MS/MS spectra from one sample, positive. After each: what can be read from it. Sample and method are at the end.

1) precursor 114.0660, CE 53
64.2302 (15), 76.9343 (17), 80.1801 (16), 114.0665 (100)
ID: Ion formula probably C4H8N3O+. This scan alone may not settle the call. The spectrum may be mixed. Elutes at 24.0 min.

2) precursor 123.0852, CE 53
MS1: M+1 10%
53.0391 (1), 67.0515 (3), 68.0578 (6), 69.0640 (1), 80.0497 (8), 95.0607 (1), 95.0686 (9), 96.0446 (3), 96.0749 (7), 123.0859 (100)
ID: Neutral losses: HCN to 96.0749. Elutes at 24.1 min.

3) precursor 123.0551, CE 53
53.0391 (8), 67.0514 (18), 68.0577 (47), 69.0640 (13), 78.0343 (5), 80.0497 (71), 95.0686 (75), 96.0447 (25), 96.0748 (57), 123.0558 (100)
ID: Ion formula C6H7N2O+; adduct and structure open. The spectrum may be mixed. Elutes at 24.1 min.

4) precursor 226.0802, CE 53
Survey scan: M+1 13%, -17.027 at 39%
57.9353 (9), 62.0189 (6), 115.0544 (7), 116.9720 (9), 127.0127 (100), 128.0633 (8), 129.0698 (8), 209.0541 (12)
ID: Ion formula C12H15ClNO+; adduct and structure open. The selected precursor is its M+2 isotope peak. Elutes at 24.1 min.

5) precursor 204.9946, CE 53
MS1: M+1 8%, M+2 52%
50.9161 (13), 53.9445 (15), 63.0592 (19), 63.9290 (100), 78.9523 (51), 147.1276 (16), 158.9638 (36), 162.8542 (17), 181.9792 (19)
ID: Likely inorganic or metal-containing ion. This scan alone may not settle the call. Elutes at 24.1 min.

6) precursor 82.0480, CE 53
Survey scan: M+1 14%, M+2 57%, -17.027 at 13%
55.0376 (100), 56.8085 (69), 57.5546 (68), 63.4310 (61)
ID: Ion formula C4H5N2+; adduct and structure open. The selected precursor is its M+1 isotope peak. Elutes at 24.1 min.

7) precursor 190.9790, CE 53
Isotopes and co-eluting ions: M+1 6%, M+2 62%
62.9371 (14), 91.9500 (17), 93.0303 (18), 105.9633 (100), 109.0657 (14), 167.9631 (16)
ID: Likely inorganic or metal-containing ion. Elutes at 24.1 min.

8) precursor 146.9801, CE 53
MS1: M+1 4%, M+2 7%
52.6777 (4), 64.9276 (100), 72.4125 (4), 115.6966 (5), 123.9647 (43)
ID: Likely inorganic or metal-containing ion. Elutes at 24.1 min.

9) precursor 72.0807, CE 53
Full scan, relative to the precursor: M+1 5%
54.1942 (3), 55.0547 (29, C4H7+ (loss of NH3)), 57.0578 (14), 61.4393 (3), 65.4498 (3), 72.0811 (100, precursor)
ID: Likely formula C4H9N ([M+H]+, ion C4H10N+). Elutes at 24.1 min.
Chance of each structure: 0.13 Pyrrolidine, C1CCNC1 as [M+H]+; 0.05 1-amino-2-methylpropan-2-ol, CC(C)(O)CN as [M+H-H2O]+; 0.82 something else

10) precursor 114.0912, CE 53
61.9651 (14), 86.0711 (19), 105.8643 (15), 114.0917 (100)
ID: Ion formula probably C6H12NO+. The spectrum may be mixed. Elutes at 24.1 min.

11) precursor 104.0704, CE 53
58.0656 (49, C3H8N+ (loss of CH2O2)), 59.0734 (7), 60.0812 (100, C3H10N+ (loss of CO2)), 104.0710 (3, precursor)
ID: Likely formula C4H9NO2 ([M+H]+, ion C4H10NO2+). The spectrum may be mixed. Elutes at 24.1 min.

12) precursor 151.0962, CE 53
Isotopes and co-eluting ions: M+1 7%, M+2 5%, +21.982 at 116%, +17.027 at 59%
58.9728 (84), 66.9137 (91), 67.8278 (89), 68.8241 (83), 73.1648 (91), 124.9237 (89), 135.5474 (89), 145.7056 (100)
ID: Likely formula C6H14O4 ([M+H]+, ion C6H15O4+). Some main peaks are unassigned, so the spectrum may be mixed. Elutes at 24.1 min.

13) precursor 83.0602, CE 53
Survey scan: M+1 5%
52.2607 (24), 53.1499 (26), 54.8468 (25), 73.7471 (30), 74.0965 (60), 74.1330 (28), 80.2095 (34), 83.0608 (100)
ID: Ion formula probably C4H7N2+. This scan alone may not settle the call. Some main peaks are unassigned, so the spectrum may be mixed. Elutes at 24.2 min.

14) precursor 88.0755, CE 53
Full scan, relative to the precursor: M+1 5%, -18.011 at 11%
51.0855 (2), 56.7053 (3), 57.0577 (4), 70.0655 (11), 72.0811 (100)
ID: Likely formula C4H9NO ([M+H]+, ion C4H10NO+). Elutes at 24.2 min.

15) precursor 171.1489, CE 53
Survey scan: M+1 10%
55.0547 (44, C4H7+), 63.0080 (11), 72.0448 (100, C3H6NO+ (loss of C6H13N)), 83.0858 (26, C6H11+ (loss of C3H8N2O)), 89.0713 (35, C3H9N2O+ (loss of C6H10)), 97.0998 (17), 171.1498 (32, precursor)
ID: Likely formula C9H18N2O ([M+H]+, ion C9H19N2O+). Elutes at 24.2 min.
Chance of each structure for C9H18N2O [M+H]+: 0.13 3-Cyclohexyl-1,1-dimethylurea, CN(C)C(=O)NC1CCCCC1; 0.87 something else

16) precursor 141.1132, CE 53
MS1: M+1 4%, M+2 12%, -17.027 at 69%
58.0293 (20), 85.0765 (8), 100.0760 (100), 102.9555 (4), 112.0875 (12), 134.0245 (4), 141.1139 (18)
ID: Ion formula C6H13N4+; adduct and structure open. Some main peaks are unassigned, so the spectrum may be mixed. Elutes at 24.2 min.

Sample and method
Sample origin: Rattus norvegicus
Mass spectrometer: Thermo Q Exactive Orbitrap
Preparation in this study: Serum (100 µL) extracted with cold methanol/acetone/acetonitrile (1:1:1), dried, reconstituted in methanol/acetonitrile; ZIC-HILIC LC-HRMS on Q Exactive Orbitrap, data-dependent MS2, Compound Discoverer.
Material: serum
Dose: 15 mg/kg/day
Time: 3 weeks treatment
Treatment: fluoxetine
Health: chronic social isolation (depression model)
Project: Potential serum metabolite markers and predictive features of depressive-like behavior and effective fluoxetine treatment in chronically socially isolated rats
